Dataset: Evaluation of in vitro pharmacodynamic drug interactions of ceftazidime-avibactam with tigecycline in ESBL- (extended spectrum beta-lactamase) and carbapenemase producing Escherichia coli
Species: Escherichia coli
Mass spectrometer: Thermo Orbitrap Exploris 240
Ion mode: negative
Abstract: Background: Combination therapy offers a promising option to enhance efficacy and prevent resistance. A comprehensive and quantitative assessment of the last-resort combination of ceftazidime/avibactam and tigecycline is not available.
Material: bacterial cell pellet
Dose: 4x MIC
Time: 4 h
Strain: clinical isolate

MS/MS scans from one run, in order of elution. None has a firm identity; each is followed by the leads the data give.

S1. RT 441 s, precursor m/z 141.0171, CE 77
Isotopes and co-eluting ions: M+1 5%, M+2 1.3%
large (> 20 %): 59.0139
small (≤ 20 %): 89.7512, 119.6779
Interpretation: Probably not a sample metabolite as such: salt cluster ion, C4H6O4Na-. This scan alone may not settle the call.

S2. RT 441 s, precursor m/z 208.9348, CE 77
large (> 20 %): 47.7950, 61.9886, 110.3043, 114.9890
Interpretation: Reads as inorganic or metal-containing ion. This scan alone may not settle the call.

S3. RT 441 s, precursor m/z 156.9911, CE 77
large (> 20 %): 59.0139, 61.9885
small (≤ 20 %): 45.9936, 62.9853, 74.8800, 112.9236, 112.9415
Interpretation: Not annotated. The spectrum may be mixed.

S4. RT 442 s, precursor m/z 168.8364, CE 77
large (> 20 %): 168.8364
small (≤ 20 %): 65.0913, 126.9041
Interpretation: Reads as inorganic or metal-containing ion. This scan alone may not settle the call.

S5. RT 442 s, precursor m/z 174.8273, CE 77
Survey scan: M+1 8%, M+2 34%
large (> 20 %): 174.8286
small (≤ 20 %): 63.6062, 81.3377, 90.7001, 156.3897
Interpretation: Reads as inorganic or metal-containing ion. This scan alone may not settle the call.

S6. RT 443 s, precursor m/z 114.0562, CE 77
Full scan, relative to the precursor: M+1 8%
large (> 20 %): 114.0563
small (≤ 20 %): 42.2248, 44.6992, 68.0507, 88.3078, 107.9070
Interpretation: Composition C5H8NO2-; not identified further. This scan alone may not settle the call.

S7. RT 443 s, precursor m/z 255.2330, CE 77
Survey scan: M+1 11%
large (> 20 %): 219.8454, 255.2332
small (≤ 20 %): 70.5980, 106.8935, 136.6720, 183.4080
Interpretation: Composition C16H31O2-; not identified further. This scan alone may not settle the call.

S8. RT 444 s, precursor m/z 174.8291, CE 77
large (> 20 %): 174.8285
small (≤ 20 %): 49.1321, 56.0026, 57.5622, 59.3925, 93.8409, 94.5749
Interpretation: Reads as inorganic or metal-containing ion. This scan alone may not settle the call.

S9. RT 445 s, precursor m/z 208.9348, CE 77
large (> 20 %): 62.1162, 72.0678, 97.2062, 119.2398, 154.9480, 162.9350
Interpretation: Best ion formula, uncertain: C5H3Cl2N2OS-. This scan alone may not settle the call. Some main peaks are unassigned, so the spectrum may be mixed.

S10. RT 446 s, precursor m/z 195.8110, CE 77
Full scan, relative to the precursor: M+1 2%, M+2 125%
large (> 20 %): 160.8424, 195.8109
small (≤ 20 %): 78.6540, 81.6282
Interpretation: Reads as inorganic or metal-containing ion. This scan alone may not settle the call.

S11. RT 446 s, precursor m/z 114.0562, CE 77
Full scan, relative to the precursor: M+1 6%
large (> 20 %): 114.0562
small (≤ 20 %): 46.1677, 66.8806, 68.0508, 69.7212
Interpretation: Composition C5H8NO2-; not identified further. This scan alone may not settle the call.

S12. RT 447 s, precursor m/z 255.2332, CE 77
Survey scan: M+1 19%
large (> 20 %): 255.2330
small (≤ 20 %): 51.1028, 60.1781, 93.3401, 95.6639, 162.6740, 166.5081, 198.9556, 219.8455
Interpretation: Composition C16H31O2-; not identified further. This scan alone may not settle the call.

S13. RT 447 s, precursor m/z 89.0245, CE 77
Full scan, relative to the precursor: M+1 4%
large (> 20 %): 43.0190 [C2H3O- loss of CH2O2], 89.0245 [C3H5O3- precursor]
small (≤ 20 %): 43.1970, 45.9716, 58.4677, 63.6512
Interpretation: Composition C3H5O3-; not identified further. This scan alone may not settle the call.

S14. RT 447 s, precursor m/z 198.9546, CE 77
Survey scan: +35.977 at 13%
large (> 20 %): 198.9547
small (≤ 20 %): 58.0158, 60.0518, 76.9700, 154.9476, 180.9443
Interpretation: Reads as inorganic or metal-containing ion.

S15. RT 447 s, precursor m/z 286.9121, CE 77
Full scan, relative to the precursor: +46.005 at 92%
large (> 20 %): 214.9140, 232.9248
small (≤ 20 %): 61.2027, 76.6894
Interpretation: Reads as inorganic or metal-containing ion. This scan alone may not settle the call.
